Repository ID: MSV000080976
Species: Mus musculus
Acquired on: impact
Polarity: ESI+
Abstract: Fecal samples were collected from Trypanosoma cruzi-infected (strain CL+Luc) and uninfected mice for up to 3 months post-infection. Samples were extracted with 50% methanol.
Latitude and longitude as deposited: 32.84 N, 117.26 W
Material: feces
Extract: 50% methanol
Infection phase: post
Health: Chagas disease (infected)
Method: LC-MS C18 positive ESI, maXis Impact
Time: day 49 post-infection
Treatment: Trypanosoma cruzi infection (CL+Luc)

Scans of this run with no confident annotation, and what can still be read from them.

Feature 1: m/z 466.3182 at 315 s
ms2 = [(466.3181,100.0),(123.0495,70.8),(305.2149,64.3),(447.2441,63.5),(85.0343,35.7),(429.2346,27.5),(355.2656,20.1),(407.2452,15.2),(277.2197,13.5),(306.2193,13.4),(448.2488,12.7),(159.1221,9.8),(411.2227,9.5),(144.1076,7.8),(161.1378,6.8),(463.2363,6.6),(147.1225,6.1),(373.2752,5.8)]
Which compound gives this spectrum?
Ion formula C26H44NO6+; adduct and structure open.

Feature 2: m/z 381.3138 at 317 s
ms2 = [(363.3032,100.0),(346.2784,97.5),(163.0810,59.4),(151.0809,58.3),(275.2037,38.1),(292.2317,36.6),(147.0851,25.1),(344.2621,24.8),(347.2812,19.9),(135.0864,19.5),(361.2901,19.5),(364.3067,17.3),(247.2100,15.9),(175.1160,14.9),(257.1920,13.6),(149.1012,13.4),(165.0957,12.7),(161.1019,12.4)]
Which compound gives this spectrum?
Tentative composition C22H41N2O3+. A better scan would help confirm this. Some main peaks are unassigned, so the spectrum may be mixed.

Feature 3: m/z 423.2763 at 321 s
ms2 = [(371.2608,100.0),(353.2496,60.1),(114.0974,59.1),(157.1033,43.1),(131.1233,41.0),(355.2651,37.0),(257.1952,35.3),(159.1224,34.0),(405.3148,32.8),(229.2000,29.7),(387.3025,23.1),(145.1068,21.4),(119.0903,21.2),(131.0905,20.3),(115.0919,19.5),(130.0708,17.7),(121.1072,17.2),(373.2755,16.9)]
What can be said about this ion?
Ion formula C24H39O6+; adduct and structure open. Some main peaks are unassigned, so the spectrum may be mixed.

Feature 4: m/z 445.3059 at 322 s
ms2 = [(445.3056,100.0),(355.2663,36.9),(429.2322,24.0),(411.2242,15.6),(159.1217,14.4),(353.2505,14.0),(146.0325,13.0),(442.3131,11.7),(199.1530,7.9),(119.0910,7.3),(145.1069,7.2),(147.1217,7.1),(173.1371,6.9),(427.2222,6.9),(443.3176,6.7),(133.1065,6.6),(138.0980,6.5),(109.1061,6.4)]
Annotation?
Tentative composition C24H42N2NaO4+. Another ion of the same compound would help confirm this.

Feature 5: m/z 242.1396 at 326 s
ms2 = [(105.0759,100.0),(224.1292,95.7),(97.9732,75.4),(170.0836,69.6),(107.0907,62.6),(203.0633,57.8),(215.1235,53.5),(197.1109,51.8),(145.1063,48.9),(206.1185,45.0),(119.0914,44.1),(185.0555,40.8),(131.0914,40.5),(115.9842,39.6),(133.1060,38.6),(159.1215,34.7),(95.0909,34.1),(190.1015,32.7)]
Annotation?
Tentative composition C12H20NO4+. A better scan would help confirm this. Some main peaks are unassigned, so the spectrum may be mixed.

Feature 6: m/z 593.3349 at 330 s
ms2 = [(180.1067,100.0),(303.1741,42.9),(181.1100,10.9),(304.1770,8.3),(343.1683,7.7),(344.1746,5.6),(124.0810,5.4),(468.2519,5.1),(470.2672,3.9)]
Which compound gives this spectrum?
Ion formula C33H45N4O6+; adduct and structure open.

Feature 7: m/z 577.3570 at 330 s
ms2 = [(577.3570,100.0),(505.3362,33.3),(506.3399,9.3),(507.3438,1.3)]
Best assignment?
Likely formula C27H54O11 ([M+Na]+, ion C27H54NaO11+). Likely class: Organooxygen compounds. Another ion of the same compound would help confirm this. (p = 0.86)

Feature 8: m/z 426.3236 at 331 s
ms2 = [(355.2665,100.0,"C24H35O2+ loss of H9NO3"),(356.2697,28.6),(373.2761,9.9,"C24H37O3+ loss of 2 H2O + NH3"),(213.1685,9.0),(245.1572,8.5),(411.2213,7.6),(145.1065,7.2),(159.1222,7.1),(199.1520,5.9),(147.1217,4.4),(247.1738,4.4),(254.2073,4.2),(319.2481,4.1,"C17H35O5+"),(337.2573,3.9),(357.2733,3.8),(133.1070,3.8),(227.1861,3.7),(161.1375,3.7)]
Best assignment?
[M+NH4]+ of C24H40O5; probably cholic acid, CC(CCC(=O)O)C1CCC2C3C(O)CC4CC(O)CCC4(C)C3CC(O)C12C or a near isomer. Likely class: Steroids and steroid derivatives. A better scan would help confirm this. (p = 0.72).
Structure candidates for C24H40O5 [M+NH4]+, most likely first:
  0.10 cholic acid, CC(CCC(=O)O)C1CCC2C3C(O)CC4CC(O)CCC4(C)C3CC(O)C12C
  0.05 1,3,12-Trihydroxycholan-24-oic acid, CC(CCC(=O)O)C1CCC2C3CCC4CC(O)CC(O)C4(C)C3CC(O)C12C
  0.03 CC(CCC(=O)O)C1CC(O)C2C3CCC4CC(O)CCC4(C)C3C(O)CC12C
  0.82 not listed
